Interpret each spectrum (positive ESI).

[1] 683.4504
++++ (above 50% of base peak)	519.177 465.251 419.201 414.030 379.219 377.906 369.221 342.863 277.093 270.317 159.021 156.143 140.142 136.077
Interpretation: Ion formula probably C37H65NO8P+. The selected precursor is its M+1 isotope peak. tR 6.8 min.

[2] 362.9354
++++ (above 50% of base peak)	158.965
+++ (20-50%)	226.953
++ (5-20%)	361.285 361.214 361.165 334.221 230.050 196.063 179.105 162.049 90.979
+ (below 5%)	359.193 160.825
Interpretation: Likely inorganic or metal-containing ion. A better scan would help confirm this. tR 9.4 min.

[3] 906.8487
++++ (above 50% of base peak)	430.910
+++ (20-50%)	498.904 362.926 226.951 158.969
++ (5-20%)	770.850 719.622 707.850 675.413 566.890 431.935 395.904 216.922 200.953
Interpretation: Ion formula probably C57H112NO6+. Much of the strong signal is not assigned to this ion. tR 10.1 min.

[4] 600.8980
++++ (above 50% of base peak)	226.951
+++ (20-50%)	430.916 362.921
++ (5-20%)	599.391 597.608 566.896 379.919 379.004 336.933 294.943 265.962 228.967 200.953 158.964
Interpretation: Likely inorganic or metal-containing ion. A better scan would help confirm this. tR 12.9 min.

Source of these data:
Sample origin: Acropora yongei
Instrument: maXis
Study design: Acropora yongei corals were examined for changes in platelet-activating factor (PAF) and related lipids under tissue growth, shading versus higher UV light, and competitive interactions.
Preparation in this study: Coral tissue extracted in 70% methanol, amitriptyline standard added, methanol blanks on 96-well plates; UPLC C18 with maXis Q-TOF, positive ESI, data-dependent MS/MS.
Extract: 70% methanol
Method: C18 UPLC, positive ESI, maXis Q-TOF
Material: coral tissue extract
Study: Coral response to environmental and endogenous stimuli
